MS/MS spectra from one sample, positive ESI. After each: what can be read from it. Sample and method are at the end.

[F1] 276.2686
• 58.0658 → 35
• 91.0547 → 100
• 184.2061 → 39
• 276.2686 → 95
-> [M]+ of C19H34N; probably Benzyl-dimethyl-decylammonium, CCCCCCCCCC[N+](C)(C)Cc1ccccc1 or a near isomer. (p = 0.76). Retention time: 268 s.
Candidates for C19H34N [M]+, with the chance of each: Benzyl-dimethyl-decylammonium, CCCCCCCCCC[N+](C)(C)Cc1ccccc1: 0.76 | something else: 0.24
Annotated peaks: 58.0658 = C3H8N+ | 91.0547 = C7H7+ | 184.2061 = C12H26N+ (C7H8 lost) | 276.2686 = C19H34N+ precursor

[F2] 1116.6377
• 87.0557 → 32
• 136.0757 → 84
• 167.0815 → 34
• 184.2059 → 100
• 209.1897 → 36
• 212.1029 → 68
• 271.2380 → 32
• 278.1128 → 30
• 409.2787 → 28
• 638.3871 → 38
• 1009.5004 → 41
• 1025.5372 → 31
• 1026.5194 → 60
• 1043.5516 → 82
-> Fragments with one fitting formula: 167.0815 C8H11N2O2+, 136.0757 C8H10NO+, 87.0557 C3H7N2O+. Commonly read as 136.0757 (tyrosine immonium), though other structures fit. No confident formula. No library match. Retention time: 264 s.

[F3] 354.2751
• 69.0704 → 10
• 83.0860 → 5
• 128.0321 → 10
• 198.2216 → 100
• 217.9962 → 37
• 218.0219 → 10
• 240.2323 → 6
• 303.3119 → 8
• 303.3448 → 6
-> Fragments with one fitting formula: 83.0860 C6H11+, 69.0704 C5H9+. No confident formula. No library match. Retention time: 252 s.

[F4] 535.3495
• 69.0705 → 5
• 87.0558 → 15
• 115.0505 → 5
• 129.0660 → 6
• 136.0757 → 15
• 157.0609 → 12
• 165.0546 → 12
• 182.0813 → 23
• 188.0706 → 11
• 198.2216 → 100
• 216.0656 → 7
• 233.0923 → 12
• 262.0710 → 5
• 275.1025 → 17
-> Ion formula probably C28H47N4O6+. (p = 0.58). Retention time: 254 s.
Annotated peaks: 69.0705 = C5H9+ | 87.0558 = C3H7N2O+ | 115.0505 = C4H7N2O2+ | 129.0660 = C5H9N2O2+ | 136.0757 = C8H10NO+ | 157.0609 = C6H9N2O3+ | 165.0546 = C9H9O3+ | 182.0813 = C9H12NO3+ | 188.0706 = C11H10NO2+ | 198.2216 = C13H28N+ | 216.0656 = C12H10NO3+ | 233.0923 = C12H13N2O3+ | 262.0710 = C13H12NO5+ | 275.1025 = C14H15N2O4+

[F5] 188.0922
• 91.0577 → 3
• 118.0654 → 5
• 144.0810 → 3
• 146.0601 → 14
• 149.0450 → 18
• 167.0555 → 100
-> Reads as siloxane background ion. (p = 0.95). Retention time: 256 s.

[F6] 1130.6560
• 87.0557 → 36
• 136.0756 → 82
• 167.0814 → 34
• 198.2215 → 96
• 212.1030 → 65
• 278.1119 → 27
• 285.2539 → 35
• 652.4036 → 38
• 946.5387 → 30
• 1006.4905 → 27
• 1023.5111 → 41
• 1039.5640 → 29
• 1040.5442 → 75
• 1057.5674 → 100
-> Fragments with one fitting formula: 167.0814 C8H11N2O2+, 136.0756 C8H10NO+, 87.0557 C3H7N2O+. Commonly read as 136.0756 (tyrosine immonium), though other structures fit. No confident formula. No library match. Retention time: 273 s.

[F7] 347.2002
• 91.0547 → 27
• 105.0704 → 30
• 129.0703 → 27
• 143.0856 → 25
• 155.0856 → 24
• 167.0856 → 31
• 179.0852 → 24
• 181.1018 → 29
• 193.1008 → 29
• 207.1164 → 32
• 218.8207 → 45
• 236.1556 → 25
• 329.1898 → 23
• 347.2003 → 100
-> Ion formula C24H27O2+; adduct and structure open. (p = 0.97). Retention time: 271 s.
Annotated peaks: 91.0547 = C7H7+ | 105.0704 = C8H9+ | 129.0703 = C10H9+ | 143.0856 = C11H11+ | 155.0856 = C12H11+ | 167.0856 = C13H11+ | 179.0852 = C14H11+ | 181.1018 = C14H13+ | 193.1008 = C15H13+ | 207.1164 = C16H15+ | 236.1556 = C18H20+• | 329.1898 = C24H25O+ (H2O lost) | 347.2003 = C24H27O2+ precursor

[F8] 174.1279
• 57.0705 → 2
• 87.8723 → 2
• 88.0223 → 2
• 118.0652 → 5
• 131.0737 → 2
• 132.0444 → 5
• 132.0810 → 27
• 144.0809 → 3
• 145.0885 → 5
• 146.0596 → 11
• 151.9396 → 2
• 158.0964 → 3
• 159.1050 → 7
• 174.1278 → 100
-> Likely 2,2,4-Trimethyl-1,2-dihydroquinoline, CC1=CC(C)(C)Nc2ccccc21 (C12H15N, [M+H]+). (p = 0.74). Retention time: 257 s.
Candidates for C12H15N [M+H]+, with the chance of each: 2,2,4-Trimethyl-1,2-dihydroquinoline, CC1=CC(C)(C)Nc2ccccc21: 0.74 | something else: 0.26
Annotated peaks: 57.0705 = C4H9+ | 118.0652 = C8H8N+ (C4H8 lost) | 132.0810 = C9H10N+ (C3H6 lost) | 144.0809 = C10H10N+ (C2H6 lost) | 145.0885 = C10H11N+• | 158.0964 = C11H12N+ (CH4 lost) | 159.1050 = C11H13N+• | 174.1278 = C12H16N+ precursor

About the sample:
The study covers: Botrytis cinerea, Bacillus subtilis
Acquired on: Q Exactive HF
Run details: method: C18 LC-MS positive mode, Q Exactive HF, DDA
Data set: Botrytis-Bacillus - Interaction
